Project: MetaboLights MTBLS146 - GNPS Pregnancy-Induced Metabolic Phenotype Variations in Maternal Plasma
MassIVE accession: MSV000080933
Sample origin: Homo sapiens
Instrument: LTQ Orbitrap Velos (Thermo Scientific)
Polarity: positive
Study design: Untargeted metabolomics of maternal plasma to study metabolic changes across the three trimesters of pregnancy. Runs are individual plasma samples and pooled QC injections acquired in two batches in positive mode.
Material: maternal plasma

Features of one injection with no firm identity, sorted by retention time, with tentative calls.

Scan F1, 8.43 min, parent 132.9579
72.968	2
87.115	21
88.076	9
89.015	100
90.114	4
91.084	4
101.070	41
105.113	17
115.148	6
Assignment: Likely inorganic or metal-containing ion. This scan alone may not settle the call. (p = 0.65)

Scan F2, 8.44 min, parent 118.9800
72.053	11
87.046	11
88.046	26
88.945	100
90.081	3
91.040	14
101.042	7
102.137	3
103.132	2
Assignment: Likely inorganic or metal-containing ion. This scan alone may not settle the call. (p = 0.78)

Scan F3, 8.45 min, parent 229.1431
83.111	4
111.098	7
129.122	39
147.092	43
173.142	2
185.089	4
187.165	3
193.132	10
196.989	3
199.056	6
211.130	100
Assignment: The ion is C12H21O4+. This scan alone may not settle the call.

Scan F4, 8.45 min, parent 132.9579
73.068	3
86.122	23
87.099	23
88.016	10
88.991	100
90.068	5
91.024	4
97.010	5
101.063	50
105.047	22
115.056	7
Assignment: Likely inorganic or metal-containing ion. This scan alone may not settle the call. (p = 0.67)

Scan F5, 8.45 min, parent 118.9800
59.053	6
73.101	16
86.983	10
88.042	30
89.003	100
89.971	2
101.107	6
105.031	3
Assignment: Likely inorganic or metal-containing ion. This scan alone may not settle the call. (p = 0.78)

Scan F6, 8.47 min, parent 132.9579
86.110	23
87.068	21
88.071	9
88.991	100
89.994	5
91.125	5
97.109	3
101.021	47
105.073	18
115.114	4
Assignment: Likely inorganic or metal-containing ion. This scan alone may not settle the call. (p = 0.66)

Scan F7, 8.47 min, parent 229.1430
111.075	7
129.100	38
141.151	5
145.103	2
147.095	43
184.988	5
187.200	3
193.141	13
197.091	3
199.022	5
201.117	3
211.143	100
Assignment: Best ion formula, uncertain: C12H21O4+. This scan alone may not settle the call. Some main peaks are unassigned, so the spectrum may be mixed.

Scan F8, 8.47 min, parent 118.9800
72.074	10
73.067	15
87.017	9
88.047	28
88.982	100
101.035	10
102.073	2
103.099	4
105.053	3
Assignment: Likely inorganic or metal-containing ion. This scan alone may not settle the call. (p = 0.78)

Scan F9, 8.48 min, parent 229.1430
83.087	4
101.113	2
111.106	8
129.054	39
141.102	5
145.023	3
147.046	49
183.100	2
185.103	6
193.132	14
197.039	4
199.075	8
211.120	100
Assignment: Best ion formula, uncertain: C12H21O4+. This scan alone may not settle the call. Some main peaks are unassigned, so the spectrum may be mixed.

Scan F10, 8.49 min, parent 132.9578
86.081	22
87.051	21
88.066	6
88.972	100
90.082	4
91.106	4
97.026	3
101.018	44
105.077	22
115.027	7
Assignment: Likely inorganic or metal-containing ion. This scan alone may not settle the call. (p = 0.69)

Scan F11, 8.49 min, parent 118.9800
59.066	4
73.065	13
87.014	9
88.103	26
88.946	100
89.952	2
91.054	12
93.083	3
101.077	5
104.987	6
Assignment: Likely inorganic or metal-containing ion. This scan alone may not settle the call. (p = 0.78)

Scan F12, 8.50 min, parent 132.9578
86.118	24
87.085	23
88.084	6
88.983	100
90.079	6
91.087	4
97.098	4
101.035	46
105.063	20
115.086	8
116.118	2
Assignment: Likely inorganic or metal-containing ion. This scan alone may not settle the call. (p = 0.67)

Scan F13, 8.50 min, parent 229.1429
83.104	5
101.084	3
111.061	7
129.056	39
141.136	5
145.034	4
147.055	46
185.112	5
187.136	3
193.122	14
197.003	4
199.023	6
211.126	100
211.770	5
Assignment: Best ion formula, uncertain: C12H21O4+. This scan alone may not settle the call. Some main peaks are unassigned, so the spectrum may be mixed.

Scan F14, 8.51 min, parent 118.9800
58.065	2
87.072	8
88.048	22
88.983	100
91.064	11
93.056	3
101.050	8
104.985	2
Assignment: Likely inorganic or metal-containing ion. This scan alone may not settle the call. (p = 0.78)

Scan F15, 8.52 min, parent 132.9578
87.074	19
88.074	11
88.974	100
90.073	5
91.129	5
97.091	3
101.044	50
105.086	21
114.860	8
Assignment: Likely inorganic or metal-containing ion. This scan alone may not settle the call. (p = 0.69)

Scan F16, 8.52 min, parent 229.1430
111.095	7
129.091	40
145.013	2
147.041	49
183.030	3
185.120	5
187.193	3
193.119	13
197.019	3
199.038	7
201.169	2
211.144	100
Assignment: Best ion formula, uncertain: C12H21O4+. This scan alone may not settle the call. Some main peaks are unassigned, so the spectrum may be mixed.

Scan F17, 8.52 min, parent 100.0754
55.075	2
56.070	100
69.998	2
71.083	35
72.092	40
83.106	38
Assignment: Best ion formula, uncertain: C5H10NO+. Some main peaks are unassigned, so the spectrum may be mixed.

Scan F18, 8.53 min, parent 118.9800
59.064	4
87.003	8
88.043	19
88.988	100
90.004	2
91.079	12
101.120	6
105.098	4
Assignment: Likely inorganic or metal-containing ion. This scan alone may not settle the call. (p = 0.78)

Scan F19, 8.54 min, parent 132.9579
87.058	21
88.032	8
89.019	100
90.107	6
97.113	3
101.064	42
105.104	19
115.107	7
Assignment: Likely inorganic or metal-containing ion. This scan alone may not settle the call. (p = 0.62)

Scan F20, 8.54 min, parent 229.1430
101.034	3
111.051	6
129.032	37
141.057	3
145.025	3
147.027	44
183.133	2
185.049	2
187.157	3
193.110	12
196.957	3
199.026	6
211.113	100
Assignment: Best ion formula, uncertain: C12H21O4+. This scan alone may not settle the call. Some main peaks are unassigned, so the spectrum may be mixed.

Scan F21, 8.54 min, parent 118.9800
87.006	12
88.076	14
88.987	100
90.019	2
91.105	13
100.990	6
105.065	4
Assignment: Likely inorganic or metal-containing ion. This scan alone may not settle the call. (p = 0.78)

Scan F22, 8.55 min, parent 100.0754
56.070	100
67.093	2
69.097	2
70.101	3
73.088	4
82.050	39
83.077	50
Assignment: Best ion formula, uncertain: C5H10NO+. This scan alone may not settle the call. Some main peaks are unassigned, so the spectrum may be mixed.
